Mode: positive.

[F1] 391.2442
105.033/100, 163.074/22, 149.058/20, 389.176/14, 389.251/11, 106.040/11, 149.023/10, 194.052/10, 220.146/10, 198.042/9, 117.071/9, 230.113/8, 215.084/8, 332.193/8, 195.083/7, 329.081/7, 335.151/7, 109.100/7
Tentative composition C23H35O5+. May be an in-source fragment. RT 399 s.

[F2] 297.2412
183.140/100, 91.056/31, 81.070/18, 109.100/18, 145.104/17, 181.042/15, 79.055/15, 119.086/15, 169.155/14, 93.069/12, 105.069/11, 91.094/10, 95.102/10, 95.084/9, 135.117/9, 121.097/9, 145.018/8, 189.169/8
Tentative composition C18H33O3+. Much of the strong signal is not assigned to this ion. RT 445 s.

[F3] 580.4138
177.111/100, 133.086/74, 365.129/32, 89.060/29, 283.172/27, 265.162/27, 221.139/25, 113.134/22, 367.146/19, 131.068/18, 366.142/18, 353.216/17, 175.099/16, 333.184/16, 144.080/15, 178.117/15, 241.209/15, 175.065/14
Low-mass fragments fit 144.080 C10H10N+, 133.086 C6H13O3+. No confident formula. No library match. RT 436 s.

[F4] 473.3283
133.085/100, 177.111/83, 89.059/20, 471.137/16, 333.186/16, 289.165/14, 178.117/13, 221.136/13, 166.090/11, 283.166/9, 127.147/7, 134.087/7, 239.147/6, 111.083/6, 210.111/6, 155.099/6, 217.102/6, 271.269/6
Low-mass fragments fit 127.147 C9H19+, 89.059 C4H9O2+. No confident formula. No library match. RT 444 s.

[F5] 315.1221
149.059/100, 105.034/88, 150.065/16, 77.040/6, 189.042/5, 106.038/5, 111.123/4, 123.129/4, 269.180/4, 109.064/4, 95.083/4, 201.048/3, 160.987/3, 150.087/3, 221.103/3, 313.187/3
Composition C18H19O5+; not identified further. A better scan would help confirm this. RT 435 s.

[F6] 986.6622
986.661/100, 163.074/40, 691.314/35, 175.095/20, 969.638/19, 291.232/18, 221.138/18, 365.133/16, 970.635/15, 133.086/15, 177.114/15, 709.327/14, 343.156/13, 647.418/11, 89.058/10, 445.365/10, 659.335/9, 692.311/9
Neutral losses: NH3 to 969.638. Tentative composition C49H96NO18+. A better scan would help confirm this. RT 427 s.

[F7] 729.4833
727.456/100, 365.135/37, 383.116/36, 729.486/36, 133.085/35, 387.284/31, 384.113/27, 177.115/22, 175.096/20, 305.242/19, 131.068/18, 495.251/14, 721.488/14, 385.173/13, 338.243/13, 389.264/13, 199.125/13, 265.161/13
Low-mass fragments fit 133.085 C6H13O3+. No confident formula. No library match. RT 430 s.

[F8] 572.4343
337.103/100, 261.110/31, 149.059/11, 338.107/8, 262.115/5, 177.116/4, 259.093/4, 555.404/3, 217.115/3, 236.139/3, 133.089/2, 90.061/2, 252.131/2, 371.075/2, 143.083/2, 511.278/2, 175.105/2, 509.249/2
Tentative composition C28H62NO10+. The call may need more than this one scan. Much of the strong signal is not assigned to this ion. RT 388 s.

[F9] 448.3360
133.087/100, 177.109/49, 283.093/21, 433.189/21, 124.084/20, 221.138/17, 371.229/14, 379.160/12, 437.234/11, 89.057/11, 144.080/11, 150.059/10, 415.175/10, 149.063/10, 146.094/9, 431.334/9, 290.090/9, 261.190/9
Low-mass fragments fit 144.080 C10H10N+. No confident formula. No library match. RT 437 s.

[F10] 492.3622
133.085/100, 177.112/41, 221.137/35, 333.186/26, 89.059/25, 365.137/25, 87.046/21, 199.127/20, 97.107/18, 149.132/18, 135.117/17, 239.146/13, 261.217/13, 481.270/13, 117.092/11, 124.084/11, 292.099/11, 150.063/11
Low-mass fragments fit 149.132 C11H17+, 135.117 C10H15+, 89.059 C4H9O2+. No confident formula. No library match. RT 434 s.

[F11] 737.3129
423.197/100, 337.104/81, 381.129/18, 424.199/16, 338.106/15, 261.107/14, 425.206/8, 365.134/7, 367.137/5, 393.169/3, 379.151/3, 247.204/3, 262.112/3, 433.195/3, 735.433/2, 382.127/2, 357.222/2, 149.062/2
No confident formula. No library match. RT 440 s.

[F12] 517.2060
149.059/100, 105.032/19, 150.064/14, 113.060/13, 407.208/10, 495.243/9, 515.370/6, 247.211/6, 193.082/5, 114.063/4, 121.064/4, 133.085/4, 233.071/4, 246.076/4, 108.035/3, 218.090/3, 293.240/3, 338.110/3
Tentative composition C27H33O10+. A better scan would help confirm this. RT 406 s.

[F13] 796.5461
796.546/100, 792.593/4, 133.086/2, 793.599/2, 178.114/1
Tentative composition C44H79NO9P+. A better scan would help confirm this. RT 448 s.

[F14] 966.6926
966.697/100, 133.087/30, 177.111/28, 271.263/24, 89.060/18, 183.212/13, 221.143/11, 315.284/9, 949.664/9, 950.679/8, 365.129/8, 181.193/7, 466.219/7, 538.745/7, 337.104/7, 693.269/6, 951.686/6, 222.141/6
Neutral losses: NH3 to 949.664. Low-mass fragments fit 89.060 C4H9O2+. No confident formula. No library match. RT 437 s.

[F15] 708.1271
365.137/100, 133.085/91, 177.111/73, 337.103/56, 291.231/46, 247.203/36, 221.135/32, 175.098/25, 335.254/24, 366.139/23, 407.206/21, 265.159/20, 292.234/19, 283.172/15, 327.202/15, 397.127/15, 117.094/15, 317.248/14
No confident formula. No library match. RT 405 s.

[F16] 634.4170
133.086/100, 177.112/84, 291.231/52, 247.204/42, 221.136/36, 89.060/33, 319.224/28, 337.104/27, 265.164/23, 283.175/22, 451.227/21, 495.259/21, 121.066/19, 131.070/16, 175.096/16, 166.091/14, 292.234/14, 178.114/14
Low-mass fragments fit 133.086 C6H13O3+, 89.060 C4H9O2+. No confident formula. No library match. RT 406 s.

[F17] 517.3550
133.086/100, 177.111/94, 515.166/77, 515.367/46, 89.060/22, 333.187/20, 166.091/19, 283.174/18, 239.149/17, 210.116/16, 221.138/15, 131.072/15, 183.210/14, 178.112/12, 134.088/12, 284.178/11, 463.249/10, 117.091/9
Low-mass fragments fit 133.086 C6H13O3+, 117.091 C6H13O2+, 89.060 C4H9O2+. No confident formula. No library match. RT 441 s.

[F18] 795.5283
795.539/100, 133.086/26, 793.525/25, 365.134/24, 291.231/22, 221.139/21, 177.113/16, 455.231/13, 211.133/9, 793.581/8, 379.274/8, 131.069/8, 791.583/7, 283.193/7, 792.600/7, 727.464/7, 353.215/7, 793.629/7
Neutral losses: C5H8 to 727.464. Low-mass fragments fit 133.086 C6H13O3+. No confident formula. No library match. RT 430 s.

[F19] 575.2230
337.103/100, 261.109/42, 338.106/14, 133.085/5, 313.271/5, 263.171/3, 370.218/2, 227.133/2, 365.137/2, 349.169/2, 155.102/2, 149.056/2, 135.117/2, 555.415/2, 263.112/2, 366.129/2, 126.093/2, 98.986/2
Tentative composition C31H36NaO9+. RT 387 s.

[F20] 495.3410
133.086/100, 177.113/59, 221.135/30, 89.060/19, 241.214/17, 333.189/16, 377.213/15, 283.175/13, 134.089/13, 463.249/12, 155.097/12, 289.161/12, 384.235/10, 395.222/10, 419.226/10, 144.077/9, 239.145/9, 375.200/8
Low-mass fragments fit 133.086 C6H13O3+, 89.060 C4H9O2+. No confident formula. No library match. RT 441 s.

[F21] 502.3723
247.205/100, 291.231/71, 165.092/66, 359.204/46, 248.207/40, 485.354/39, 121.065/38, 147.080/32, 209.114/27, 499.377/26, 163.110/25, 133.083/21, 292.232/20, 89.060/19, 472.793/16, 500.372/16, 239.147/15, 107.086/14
Composition C27H52NO7+; not identified further. RT 443 s.

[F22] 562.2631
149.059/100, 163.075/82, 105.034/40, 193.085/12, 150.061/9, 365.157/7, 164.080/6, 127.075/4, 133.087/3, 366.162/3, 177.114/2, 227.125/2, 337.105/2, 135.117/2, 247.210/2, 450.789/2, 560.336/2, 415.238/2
Ion C29H40NO10+, likely [M+NH4]+ of C29H36O10; structure open. RT 441 s.

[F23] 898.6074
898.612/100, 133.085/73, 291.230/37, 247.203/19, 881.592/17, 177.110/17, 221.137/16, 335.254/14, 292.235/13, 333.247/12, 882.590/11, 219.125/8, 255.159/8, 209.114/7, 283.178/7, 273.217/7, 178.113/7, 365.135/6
[M+NH4]+ of C45H84O16; best candidate, uncertain: CCCCCCCCCc1ccc(OCCOCCOCCOCCOCCOCCOCCOCCOCCOCCOCCOCCOCCOCCOCCO)cc1. A better scan would help confirm this. RT 428 s.
Structure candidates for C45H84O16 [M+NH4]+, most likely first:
  CCCCCCCCCc1ccc(OCCOCCOCCOCCOCCOCCOCCOCCOCCOCCOCCOCCOCCOCCOCCO)cc1: 0.62
  something else: 0.38

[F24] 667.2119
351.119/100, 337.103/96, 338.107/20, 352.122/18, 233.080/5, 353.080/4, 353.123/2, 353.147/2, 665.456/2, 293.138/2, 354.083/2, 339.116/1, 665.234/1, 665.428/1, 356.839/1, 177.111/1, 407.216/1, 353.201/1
Tentative formulas, best first: C33H35N2O13+ (score 0.09, explains 90%). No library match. RT 399 s.

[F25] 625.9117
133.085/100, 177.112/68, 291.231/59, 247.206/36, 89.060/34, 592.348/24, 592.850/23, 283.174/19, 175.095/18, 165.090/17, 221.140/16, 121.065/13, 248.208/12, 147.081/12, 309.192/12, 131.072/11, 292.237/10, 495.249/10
Low-mass fragments fit 133.085 C6H13O3+, 121.065 C8H9O+, 89.060 C4H9O2+. No confident formula. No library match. RT 420 s.

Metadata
Organism: Homo sapiens
Acquired on: maXis
Study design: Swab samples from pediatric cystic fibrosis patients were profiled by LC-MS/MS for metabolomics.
Clinical group: pediatric cystic fibrosis
Method: maXis LC-MS/MS
Project: Pediatric CF samples
Keywords: Cystic fibrosis, pediatric
Accession: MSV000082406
